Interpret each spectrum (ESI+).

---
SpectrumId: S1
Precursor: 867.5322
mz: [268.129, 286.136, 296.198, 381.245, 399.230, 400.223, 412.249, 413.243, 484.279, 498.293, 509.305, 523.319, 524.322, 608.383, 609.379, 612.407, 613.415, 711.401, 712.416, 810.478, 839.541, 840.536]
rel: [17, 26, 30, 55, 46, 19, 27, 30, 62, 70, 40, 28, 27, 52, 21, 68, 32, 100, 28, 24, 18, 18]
Mass differences fit CO to 839.541. RT = 372 s

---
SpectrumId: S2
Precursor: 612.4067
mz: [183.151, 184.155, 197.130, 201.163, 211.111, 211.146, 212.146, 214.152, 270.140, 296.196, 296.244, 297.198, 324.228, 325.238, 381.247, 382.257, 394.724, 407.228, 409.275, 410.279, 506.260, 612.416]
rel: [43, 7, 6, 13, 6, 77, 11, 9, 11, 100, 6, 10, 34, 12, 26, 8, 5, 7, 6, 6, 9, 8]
ion: ["C10H19N2O+", null, "C10H17N2O2+", null, null, "C11H19N2O2+", null, null, "C21H18+•", null, "C15H30N5O+", null, null, null, "C14H33N6O6+", null, null, "C15H31N6O7+", null, "C20H36N5O4+", null, "C29H54N7O7+ (precursor)"]
Best ion formula, uncertain: C29H54N7O7+. A better scan would help confirm this. RT = 380 s

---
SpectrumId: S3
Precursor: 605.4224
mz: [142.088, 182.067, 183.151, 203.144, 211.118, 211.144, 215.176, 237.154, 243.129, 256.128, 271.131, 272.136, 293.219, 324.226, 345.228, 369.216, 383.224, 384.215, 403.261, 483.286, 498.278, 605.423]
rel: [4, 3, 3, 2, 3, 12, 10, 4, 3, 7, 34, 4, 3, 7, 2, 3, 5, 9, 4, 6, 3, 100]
Small ions: 142.088 C7H12NO2+. RT = 387 s

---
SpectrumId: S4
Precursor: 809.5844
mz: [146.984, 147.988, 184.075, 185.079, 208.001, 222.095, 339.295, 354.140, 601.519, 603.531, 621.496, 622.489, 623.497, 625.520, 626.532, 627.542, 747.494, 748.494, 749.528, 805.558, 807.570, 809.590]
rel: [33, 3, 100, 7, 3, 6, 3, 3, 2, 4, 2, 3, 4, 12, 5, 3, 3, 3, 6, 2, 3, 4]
A weak lead: PC 38:5, C46H82NO8P, [M+H]+. What was isolated is the M+1 isotope of that ion. RT = 495 s

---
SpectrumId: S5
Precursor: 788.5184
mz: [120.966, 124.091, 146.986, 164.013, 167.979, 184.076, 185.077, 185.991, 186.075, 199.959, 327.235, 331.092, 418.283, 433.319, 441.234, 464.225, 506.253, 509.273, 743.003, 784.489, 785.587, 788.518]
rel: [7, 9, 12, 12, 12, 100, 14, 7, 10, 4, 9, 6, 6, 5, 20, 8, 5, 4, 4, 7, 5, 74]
ion: [null, null, "C4H4O4P+", null, null, "C12H10NO+", null, null, "C6H13NNaO4+", "C2H3NO8P+", "C22H31O2+", null, null, null, null, "C24H35NO6P+", null, null, null, null, null, "C43H76NNaO8P+ (precursor)"]
Best ion formula, uncertain: C43H76NNaO8P+. RT = 649 s

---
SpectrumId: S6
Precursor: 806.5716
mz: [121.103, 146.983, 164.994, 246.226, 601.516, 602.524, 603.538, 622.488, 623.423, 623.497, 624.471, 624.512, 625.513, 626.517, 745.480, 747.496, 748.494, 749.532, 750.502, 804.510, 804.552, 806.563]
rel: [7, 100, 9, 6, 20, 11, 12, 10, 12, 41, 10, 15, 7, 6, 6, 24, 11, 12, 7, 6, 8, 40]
ion: ["C9H13+", "C2H5NaO4P+", null, null, null, null, null, null, null, null, null, null, null, null, null, "C41H73NaO8P+ (loss of C3H9N)", "C40H72NNaO8P+ (loss of C4H10)", "C41H77NNaO7P+•", null, null, null, "C44H82NNaO8P+ (precursor)"]
Best ion formula, uncertain: C44H82NNaO8P+. Class: Glycerophospholipids. RT = 678 s

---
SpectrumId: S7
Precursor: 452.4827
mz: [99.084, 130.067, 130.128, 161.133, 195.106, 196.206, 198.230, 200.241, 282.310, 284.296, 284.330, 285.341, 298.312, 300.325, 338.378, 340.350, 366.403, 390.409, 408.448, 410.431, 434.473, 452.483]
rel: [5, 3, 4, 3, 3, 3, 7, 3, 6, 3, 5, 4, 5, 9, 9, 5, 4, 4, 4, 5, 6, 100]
Best ion formula, uncertain: C30H62NO+. RT = 707 s

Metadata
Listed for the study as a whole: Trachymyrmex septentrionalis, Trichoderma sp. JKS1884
MS platform: maXis
This injection: extract: dichloromethane:methanol 2:1; material: ants; time: day 4; treatment: Trichoderma sp. JKS1884
Dataset: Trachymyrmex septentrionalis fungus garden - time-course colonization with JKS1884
